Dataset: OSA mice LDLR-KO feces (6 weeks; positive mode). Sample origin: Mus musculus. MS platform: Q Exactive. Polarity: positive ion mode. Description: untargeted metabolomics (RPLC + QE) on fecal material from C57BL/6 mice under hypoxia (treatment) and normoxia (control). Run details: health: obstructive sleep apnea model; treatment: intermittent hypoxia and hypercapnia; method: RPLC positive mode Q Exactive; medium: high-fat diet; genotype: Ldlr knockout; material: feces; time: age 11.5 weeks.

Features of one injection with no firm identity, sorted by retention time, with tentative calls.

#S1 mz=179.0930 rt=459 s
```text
68.050 / 0.055 C4H6N+ (loss of C4H5N3O)
70.065 / 0.028
81.045 / 0.056 C4H5N2+ (loss of C4H6N2O)
95.060 / 0.242 C5H7N2+ (loss of C3H4N2O)
96.056 / 0.061 C4H6N3+ (loss of C4H5NO)
97.076 / 0.050 C5H9N2+ (loss of C3H2N2O)
110.071 / 0.102 C5H8N3+ (loss of C3H3NO)
111.092 / 0.044 C6H11N2+ (loss of C2N2O)
112.087 / 0.072 C5H10N3+ (loss of C3HNO)
116.972 / 0.080
120.056 / 0.051 C6H6N3+ (loss of C2H5NO)
122.071 / 0.050 C6H8N3+ (loss of C2H3NO)
136.087 / 0.079 C7H10N3+ (loss of HNCO)
137.082 / 1.000 C6H9N4+ (loss of C2H2O)
137.107 / 0.031
138.086 / 0.080
138.103 / 0.088
139.098 / 0.045
139.988 / 0.039
161.082 / 0.044 C8H9N4+ (loss of H2O)
162.103 / 0.048
179.093 / 0.155 precursor
```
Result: C8H11N4O+; most likely C8H10N4O as [M+H]+. No structure assigned. (p = 0.85)

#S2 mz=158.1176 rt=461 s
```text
56.050 / 0.210 C3H6N+ (loss of C5H10O2)
66.034 / 0.156 C4H4N+ (loss of C4H12O2)
67.029 / 0.043
69.070 / 0.131 C5H9+ (loss of C3H7NO2)
70.065 / 0.050 C4H8N+ (loss of C4H8O2)
77.014 / 0.053
86.096 / 0.440 C5H12N+ (loss of C3H4O2)
87.055 / 0.092
90.977 / 0.086
102.055 / 0.187 C4H8NO2+ (loss of C4H8)
109.040 / 0.034
112.112 / 1.000 C7H14N+ (loss of CH2O2)
113.115 / 0.101
118.040 / 0.121
119.048 / 0.034
120.056 / 0.106
130.123 / 0.076 C7H16NO+ (loss of CO)
132.056 / 0.060
133.064 / 0.130
136.051 / 0.113
138.066 / 0.084
158.117 / 0.158 precursor
```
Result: C8H16NO2+; most likely C8H15NO2 as [M+H]+. No structure assigned. (p = 0.85).
Chance of each structure for C8H15NO2 [M+H]+: 2-methyl-4-(2-methylpropyl)-1,3-oxazolidin-5-one, CC(C)CC1NC(C)OC1=O (19%) | other (81%)

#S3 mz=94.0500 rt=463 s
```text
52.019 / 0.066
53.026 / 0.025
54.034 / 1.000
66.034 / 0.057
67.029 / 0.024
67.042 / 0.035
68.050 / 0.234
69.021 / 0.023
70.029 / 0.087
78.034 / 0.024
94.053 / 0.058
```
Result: No annotation.

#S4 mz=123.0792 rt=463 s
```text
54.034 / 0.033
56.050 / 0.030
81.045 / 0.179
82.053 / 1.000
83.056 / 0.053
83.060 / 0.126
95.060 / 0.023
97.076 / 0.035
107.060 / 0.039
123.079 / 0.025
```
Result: Small ions: 83.060 C4H7N2+, 81.045 C4H5N2+.

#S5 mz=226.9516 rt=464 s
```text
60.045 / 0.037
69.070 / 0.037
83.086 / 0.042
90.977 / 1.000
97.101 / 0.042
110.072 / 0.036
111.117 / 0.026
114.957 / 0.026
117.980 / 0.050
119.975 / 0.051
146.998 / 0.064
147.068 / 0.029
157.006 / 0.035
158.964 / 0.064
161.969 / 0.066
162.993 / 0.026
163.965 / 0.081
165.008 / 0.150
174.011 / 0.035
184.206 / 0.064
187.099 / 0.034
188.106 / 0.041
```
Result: Reads as inorganic or metal-containing ion. A better scan would help confirm this. (p = 0.78)

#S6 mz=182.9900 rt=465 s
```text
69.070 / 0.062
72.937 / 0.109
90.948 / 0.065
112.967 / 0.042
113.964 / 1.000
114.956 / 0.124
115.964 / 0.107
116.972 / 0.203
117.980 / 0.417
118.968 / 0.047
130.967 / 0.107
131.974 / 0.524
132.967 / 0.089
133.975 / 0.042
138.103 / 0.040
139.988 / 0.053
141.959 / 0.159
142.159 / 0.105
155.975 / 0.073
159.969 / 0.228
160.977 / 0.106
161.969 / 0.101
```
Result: Reads as inorganic or metal-containing ion. (p = 0.80)

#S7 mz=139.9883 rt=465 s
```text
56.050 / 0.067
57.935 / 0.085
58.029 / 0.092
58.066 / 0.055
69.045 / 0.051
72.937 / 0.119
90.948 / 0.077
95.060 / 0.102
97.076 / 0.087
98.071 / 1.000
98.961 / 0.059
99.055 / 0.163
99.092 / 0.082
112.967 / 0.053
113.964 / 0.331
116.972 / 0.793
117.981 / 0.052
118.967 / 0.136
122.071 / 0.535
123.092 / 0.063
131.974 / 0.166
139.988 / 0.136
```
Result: Reads as inorganic or metal-containing ion. A better scan would help confirm this. (p = 0.78)

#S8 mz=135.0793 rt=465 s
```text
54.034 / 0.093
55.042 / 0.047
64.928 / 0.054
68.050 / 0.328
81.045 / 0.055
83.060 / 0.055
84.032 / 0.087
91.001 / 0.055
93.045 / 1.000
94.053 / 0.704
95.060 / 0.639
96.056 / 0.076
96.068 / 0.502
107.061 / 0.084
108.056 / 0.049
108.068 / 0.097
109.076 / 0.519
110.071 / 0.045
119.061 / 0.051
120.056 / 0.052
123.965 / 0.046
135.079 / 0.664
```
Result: Small ions: 95.060 C5H7N2+, 81.045 C4H5N2+, 68.050 C4H6N+.

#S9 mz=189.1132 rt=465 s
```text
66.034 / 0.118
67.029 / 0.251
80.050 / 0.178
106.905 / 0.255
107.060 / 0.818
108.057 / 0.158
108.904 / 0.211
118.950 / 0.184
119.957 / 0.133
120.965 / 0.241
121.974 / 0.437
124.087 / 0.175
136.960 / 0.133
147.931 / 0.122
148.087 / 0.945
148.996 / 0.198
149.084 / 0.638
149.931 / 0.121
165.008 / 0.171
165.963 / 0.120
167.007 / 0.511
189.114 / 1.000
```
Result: The ion is C10H13N4+. A better scan would help confirm this. Some main peaks are unassigned, so the spectrum may be mixed.

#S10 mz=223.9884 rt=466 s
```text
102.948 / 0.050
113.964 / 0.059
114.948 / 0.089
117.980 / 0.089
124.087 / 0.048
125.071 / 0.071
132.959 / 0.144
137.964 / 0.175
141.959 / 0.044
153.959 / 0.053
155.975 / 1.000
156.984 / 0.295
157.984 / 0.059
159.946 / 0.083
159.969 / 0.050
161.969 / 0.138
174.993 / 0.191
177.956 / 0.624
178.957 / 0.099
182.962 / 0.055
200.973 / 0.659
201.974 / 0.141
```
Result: Reads as inorganic or metal-containing ion. (p = 0.80)

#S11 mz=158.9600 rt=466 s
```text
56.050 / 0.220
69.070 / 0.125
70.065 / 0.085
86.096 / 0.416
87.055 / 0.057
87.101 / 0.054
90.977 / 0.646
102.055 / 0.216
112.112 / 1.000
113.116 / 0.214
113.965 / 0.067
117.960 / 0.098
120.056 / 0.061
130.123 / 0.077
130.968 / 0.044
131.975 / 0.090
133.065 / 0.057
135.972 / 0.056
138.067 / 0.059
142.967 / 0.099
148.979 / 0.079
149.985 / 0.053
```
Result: Reads as inorganic or metal-containing ion. A better scan would help confirm this. (p = 0.73)

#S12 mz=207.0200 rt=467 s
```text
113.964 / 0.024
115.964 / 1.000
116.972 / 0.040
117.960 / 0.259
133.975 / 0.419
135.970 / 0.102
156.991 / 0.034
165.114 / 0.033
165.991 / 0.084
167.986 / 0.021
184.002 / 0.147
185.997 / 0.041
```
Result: Reads as inorganic or metal-containing ion. A better scan would help confirm this. (p = 0.78)

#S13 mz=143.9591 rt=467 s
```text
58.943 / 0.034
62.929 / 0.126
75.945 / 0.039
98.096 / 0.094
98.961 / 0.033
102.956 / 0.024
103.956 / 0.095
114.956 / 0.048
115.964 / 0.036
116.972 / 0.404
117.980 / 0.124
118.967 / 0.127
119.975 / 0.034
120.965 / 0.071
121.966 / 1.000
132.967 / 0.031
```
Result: Reads as inorganic or metal-containing ion. (p = 0.80)

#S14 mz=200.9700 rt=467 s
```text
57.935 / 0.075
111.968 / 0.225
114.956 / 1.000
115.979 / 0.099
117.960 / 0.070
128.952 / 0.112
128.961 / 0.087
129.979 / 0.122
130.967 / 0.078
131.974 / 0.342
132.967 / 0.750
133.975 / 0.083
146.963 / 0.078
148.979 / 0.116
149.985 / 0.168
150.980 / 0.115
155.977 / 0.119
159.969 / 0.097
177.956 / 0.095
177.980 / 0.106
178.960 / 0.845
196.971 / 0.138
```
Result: Reads as inorganic or metal-containing ion. (p = 0.80)

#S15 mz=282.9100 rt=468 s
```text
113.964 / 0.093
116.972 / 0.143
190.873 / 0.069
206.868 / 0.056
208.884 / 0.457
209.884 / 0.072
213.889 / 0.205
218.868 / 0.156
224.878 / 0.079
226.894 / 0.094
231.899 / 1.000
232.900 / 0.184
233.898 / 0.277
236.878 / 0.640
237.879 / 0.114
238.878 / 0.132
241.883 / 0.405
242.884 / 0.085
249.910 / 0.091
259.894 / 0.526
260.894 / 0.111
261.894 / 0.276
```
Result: Reads as inorganic or metal-containing ion. (p = 0.80)
